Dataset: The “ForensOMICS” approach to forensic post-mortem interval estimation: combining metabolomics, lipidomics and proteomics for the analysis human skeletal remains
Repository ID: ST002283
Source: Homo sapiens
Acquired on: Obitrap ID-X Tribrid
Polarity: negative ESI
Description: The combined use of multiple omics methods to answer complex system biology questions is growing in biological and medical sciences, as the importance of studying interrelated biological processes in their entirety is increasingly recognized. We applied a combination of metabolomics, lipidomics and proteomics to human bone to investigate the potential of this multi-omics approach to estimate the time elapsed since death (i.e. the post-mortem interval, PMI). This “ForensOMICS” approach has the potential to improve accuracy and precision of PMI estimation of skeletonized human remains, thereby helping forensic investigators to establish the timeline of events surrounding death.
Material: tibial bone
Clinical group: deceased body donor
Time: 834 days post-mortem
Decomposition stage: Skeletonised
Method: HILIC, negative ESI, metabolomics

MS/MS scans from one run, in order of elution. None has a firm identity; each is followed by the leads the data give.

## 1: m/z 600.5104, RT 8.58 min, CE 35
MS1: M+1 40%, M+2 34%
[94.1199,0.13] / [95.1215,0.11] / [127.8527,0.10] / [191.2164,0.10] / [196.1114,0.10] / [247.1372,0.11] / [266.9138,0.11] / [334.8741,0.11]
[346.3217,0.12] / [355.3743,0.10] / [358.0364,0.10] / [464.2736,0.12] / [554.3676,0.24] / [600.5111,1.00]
Ion formula probably C36H71ClNO3-. Another ion of the same compound would help confirm this.

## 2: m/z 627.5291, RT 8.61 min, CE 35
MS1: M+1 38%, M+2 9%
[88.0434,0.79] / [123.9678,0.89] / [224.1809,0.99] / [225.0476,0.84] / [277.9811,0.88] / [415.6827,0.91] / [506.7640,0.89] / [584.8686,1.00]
Reads as inorganic or metal-containing ion. (p = 0.65)

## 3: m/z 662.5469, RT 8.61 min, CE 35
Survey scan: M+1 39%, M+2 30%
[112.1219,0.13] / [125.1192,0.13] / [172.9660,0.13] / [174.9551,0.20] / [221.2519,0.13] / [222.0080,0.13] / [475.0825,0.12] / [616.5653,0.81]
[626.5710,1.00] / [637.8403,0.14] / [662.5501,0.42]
Reads as inorganic or metal-containing ion. (p = 0.65)

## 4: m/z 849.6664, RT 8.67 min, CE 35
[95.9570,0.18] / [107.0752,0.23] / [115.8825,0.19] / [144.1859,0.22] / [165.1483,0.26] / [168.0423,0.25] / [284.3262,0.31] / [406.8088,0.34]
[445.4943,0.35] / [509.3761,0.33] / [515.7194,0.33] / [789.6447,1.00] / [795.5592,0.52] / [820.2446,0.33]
Ion formula probably C46H94N2O9P-. A better scan would help confirm this. Some main peaks are unassigned, so the spectrum may be mixed.

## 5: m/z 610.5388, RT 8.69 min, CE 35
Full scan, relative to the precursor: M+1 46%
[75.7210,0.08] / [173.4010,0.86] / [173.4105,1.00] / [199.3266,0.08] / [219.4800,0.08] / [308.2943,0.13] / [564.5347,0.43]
The ion is C37H72NO5-. Some main peaks are unassigned, so the spectrum may be mixed.

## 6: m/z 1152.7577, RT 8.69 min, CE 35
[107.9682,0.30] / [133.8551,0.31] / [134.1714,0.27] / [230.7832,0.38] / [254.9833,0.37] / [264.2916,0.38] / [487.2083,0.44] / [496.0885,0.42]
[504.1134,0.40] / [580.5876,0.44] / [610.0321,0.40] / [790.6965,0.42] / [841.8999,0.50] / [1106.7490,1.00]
The ion is C59H110NO20-. A better scan would help confirm this. Some main peaks are unassigned, so the spectrum may be mixed.

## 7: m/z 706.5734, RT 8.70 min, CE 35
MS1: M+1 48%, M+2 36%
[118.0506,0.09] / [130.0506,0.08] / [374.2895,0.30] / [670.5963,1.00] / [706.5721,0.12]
Tentatively the lipid Cer 40:0;O5 (C40H81NO6, [M+Cl]-). (p = 0.56).
Peaks: m/z 118.0506 C4H8NO3-; m/z 130.0506 C5H8NO3-; m/z 374.2895 C20H40NO5-; m/z 670.5963 C40H80NO6- (loss of HCl); m/z 706.5721 C40H81ClNO6- (precursor)

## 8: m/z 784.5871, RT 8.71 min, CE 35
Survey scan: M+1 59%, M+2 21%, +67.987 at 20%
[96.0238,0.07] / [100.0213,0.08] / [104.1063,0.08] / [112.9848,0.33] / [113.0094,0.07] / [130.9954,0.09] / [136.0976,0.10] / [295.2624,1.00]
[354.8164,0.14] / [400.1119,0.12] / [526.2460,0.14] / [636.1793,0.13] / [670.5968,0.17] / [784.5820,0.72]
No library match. Formula: undetermined.

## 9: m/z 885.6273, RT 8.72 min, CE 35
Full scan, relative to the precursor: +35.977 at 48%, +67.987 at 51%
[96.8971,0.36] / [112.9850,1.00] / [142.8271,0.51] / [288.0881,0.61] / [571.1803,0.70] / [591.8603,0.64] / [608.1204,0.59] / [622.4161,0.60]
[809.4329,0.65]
Ion formula probably C46H91N2NaO10P-. Another ion of the same compound would help confirm this. Some main peaks are unassigned, so the spectrum may be mixed.

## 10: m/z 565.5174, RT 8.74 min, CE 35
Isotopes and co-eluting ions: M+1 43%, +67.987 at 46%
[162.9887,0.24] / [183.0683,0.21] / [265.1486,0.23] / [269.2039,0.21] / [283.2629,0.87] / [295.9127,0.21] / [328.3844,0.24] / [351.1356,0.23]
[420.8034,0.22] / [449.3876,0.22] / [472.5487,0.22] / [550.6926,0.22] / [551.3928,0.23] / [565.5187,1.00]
Ion formula probably C36H69O4-. A better scan would help confirm this. Some main peaks are unassigned, so the spectrum may be mixed.

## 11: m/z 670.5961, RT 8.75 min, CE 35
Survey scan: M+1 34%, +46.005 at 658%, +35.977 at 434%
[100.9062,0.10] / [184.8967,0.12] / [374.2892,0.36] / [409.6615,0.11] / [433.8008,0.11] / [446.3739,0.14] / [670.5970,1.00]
Ion formula probably C40H80NO6-. A better scan would help confirm this.

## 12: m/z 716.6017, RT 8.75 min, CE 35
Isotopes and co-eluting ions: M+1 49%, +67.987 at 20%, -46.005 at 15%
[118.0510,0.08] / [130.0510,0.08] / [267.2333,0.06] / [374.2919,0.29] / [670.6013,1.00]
Ion formula probably C41H82NO8-. (p = 0.54).
Peaks: m/z 118.0510 C4H8NO3-; m/z 130.0510 C5H8NO3-; m/z 267.2333 C17H31O2-; m/z 374.2919 C20H40NO5-; m/z 670.6013 C40H80NO6- (loss of CH2O2)

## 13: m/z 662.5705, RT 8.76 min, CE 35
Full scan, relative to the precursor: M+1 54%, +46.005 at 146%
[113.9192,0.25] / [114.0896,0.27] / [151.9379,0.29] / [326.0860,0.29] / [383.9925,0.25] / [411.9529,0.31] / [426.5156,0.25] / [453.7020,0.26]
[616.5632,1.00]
Ion formula probably C41H76NO5-. Some main peaks are unassigned, so the spectrum may be mixed.

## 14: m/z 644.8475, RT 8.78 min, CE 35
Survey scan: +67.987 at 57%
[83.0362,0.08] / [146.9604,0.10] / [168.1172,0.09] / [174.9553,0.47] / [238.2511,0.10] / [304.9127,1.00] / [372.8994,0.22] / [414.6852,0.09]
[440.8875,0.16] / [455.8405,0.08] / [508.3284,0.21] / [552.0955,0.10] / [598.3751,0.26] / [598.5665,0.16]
Reads as inorganic or metal-containing ion. (p = 0.80)

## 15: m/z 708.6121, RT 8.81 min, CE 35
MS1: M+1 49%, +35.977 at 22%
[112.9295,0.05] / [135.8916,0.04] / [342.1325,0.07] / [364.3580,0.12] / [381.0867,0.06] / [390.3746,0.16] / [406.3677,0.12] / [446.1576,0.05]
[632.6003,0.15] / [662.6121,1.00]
Likely the lipid Cer 42:2;O3 (C42H81NO4, [M+HCOO]-). (p = 0.70).
Peaks: m/z 364.3580 C24H46NO-; m/z 390.3746 C26H48NO-; m/z 406.3677 C26H48NO2-; m/z 632.6003 C41H78NO3- (loss of C2H4O3); m/z 662.6121 C42H80NO4- (loss of CH2O2)

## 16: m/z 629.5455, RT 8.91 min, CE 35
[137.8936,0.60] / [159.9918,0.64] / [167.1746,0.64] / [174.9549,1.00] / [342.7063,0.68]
Reads as inorganic or metal-containing ion. (p = 0.65)

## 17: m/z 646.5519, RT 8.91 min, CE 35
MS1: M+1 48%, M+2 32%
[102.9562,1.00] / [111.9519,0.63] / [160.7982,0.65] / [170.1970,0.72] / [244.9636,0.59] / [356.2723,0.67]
Reads as inorganic or metal-containing ion. (p = 0.65)

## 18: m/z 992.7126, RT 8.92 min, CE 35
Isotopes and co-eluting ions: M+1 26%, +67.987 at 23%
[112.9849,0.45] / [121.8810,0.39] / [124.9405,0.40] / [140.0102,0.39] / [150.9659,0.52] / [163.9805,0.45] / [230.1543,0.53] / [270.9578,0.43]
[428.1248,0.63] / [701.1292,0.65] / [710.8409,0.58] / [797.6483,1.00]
Ion formula probably C53H100NO15-. The selected precursor is its M+2 isotope peak.

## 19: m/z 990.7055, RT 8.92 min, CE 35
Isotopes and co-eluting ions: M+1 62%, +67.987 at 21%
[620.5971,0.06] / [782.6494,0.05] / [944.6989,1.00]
Ion formula probably C53H100NO15-. A better scan would help confirm this. (p = 0.73).
Peaks: m/z 620.5971 C40H78NO3-; m/z 782.6494 C46H88NO8-; m/z 944.6989 C52H98NO13- (loss of CH2O2)

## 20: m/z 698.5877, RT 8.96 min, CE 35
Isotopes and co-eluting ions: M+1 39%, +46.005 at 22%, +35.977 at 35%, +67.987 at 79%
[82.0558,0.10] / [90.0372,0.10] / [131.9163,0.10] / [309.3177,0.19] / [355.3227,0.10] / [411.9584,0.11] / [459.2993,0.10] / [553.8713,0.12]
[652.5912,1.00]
Likely formula C40H79NO5 ([M+HCOO]-, ion C41H80NO7-). Likely class: Sphingolipids. A better scan would help confirm this. (p = 0.91).
Peaks: m/z 309.3177 C21H41O-; m/z 652.5912 C40H78NO5- (loss of CH2O2)

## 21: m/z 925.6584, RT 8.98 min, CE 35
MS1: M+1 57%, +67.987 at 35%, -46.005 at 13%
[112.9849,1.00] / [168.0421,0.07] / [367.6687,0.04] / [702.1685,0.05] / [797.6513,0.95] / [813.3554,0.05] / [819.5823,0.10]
Ion formula probably C49H95N2NaO10P-. Another ion of the same compound would help confirm this. (p = 0.88).
Peaks: m/z 112.9849 C2H2NaO4-

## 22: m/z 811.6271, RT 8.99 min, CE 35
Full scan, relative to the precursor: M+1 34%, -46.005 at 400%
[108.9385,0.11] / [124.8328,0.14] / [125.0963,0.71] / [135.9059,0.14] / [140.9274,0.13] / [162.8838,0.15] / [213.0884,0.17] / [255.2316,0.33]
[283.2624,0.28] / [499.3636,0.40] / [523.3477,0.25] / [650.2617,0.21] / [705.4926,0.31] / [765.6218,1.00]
The ion is C47H87O10-. A better scan would help confirm this. (p = 0.97).
Peaks: m/z 125.0963 C8H13O-; m/z 255.2316 C16H31O2-; m/z 283.2624 C18H35O2-; m/z 499.3636 C28H51O7-; m/z 523.3477 C26H51O10-; m/z 765.6218 C46H85O8- (loss of CH2O2)

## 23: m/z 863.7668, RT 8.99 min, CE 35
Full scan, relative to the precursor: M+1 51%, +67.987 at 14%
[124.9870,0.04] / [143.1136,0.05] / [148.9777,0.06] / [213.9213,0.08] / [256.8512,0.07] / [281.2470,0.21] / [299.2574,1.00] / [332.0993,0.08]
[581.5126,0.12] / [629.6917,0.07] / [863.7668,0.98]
Ion formula probably C54H103O7-. (p = 0.61).
Possible structures for C54H104O7 [M-H]- (probability): CCCCCCC(O)CCCCCCCCCCC(=O)OC(CCCCCC)CCCCCCCCCCC(=O)OC(CCCCCC)CCCCCCCCCCC(=O)O: 26%; other: 74%
Peaks: m/z 281.2470 C18H33O2-; m/z 299.2574 C18H35O3-; m/z 581.5126 C36H69O5-; m/z 629.6917 C45H89-; m/z 863.7668 C54H103O7- (precursor)

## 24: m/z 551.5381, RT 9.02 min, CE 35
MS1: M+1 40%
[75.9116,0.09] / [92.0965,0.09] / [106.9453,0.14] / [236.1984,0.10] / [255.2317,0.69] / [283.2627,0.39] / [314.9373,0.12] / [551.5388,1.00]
Likely formula C36H72O3 ([M-H]-, ion C36H71O3-). Likely class: Fatty Acyls. A better scan would help confirm this. (p = 0.88).
Peaks: m/z 255.2317 C16H31O2-; m/z 283.2627 C18H35O2-; m/z 551.5388 C36H71O3- (precursor)

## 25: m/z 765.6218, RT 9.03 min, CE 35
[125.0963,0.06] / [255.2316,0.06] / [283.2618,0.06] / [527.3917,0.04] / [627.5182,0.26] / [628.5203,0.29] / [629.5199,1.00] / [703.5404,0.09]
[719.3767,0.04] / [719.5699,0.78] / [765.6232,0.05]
Ion formula probably C46H85O8-. Some main peaks are unassigned, so the spectrum may be mixed. The spectrum may be mixed.

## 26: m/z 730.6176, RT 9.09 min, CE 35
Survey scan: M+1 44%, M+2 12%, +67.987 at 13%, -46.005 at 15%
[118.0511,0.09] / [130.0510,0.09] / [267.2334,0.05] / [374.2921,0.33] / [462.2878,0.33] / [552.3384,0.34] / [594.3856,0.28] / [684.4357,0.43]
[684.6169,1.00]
Ion formula probably C42H84NO8-. Another ion of the same compound would help confirm this. Some main peaks are unassigned, so the spectrum may be mixed.

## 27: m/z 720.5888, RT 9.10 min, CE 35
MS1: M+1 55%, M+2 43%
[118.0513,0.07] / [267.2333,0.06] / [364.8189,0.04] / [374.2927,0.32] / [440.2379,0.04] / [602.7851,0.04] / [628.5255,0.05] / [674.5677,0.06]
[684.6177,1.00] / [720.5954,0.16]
Tentatively the lipid Cer 41:0;O5 (C41H83NO6, [M+Cl]-). (p = 0.70).
Peaks: m/z 118.0513 C4H8NO3-; m/z 267.2333 C17H31O2-; m/z 374.2927 C20H40NO5-; m/z 684.6177 C41H82NO6- (loss of HCl); m/z 720.5954 C41H83ClNO6- (precursor)

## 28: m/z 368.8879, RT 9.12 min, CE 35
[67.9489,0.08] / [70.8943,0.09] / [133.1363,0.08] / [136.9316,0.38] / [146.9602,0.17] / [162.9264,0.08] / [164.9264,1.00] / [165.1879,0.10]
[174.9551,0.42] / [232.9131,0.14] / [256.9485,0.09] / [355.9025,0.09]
Reads as inorganic or metal-containing ion. (p = 0.80) The spectrum may be mixed.

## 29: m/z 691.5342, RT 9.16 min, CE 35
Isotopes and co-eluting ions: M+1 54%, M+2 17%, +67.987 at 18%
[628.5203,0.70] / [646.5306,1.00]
Reads as inorganic or metal-containing ion. A better scan would help confirm this. (p = 0.78)
